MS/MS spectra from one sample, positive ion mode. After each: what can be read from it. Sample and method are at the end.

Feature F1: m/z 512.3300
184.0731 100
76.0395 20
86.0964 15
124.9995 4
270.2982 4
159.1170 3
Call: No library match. Formula: undetermined. By mass alone: 86.0964 C5H12N+, 76.0395 C2H6NO2+. It comes off at 280 s.

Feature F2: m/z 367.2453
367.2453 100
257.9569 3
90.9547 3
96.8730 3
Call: Tentative composition C19H36NaO5+. Another ion of the same compound would help confirm this. It comes off at 360 s.

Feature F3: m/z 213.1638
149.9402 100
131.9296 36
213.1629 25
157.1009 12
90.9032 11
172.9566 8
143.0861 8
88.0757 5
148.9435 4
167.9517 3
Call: Tentative composition C16H21+. This spectrum alone may not be enough to confirm it. Much of the strong signal is not assigned to this ion. It comes off at 467 s.

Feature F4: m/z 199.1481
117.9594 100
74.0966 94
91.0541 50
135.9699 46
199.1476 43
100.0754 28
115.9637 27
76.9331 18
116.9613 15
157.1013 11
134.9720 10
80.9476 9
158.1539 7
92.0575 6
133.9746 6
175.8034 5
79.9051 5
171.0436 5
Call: Composition C15H19+; not identified further. Possibly formed in the source. Much of the strong signal is not assigned to this ion. It comes off at 468 s.

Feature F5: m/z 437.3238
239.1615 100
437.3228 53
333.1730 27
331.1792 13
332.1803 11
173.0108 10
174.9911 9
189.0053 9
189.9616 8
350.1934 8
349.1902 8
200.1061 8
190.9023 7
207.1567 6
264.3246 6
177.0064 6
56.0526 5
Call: Tentative composition C24H46NaO5+. It comes off at 494 s.
Assigned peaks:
  239.1615 C12H24NaO3+ loss of C12H22O2
  437.3228 C24H46NaO5+ precursor

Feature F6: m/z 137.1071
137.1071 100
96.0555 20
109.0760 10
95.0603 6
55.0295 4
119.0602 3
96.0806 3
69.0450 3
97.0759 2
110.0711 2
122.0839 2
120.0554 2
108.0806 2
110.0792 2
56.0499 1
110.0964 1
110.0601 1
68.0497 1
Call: Likely formula C8H12N2 ([M+H]+, ion C8H13N2+). Confidence 0.73. It comes off at 705 s.
Assigned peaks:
  55.0295 C2H3N2+ loss of C6H10
  56.0499 C3H6N+ loss of C5H7N
  68.0497 C4H6N+ loss of C4H7N
  69.0450 C3H5N2+ loss of C5H8
  95.0603 C5H7N2+ loss of C3H6
  96.0806 C6H10N+ loss of C2H3N
  97.0759 C5H9N2+ loss of C3H4
  108.0806 C7H10N+ loss of CH3N
  109.0760 C6H9N2+ loss of C2H4
  110.0964 C7H12N+ loss of HCN
  122.0839 C7H10N2+•
  137.1071 C8H13N2+ precursor
Ranked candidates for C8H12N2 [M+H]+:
  2-ethyl-3,5-dimethylpyrazine, CCc1ncc(C)nc1C, p=0.12
  2-Isopropyl-5-methylpyrazine, Cc1cnc(C(C)C)cn1, p=0.12
  2,3,5,6-Tetramethylpyrazine, Cc1nc(C)c(C)nc1C, p=0.09
  something else, p=0.67

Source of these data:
Source: Homo sapiens
Acquired on: Q Exactive
Sample: extract: methanol-water (4:1); time: Visit1; clinical group: healthy baseline; method: C18 positive mode Q Exactive; material: blood plasma; sampling clock time: 8:05
Title: ONR Primary - Human-Plasma
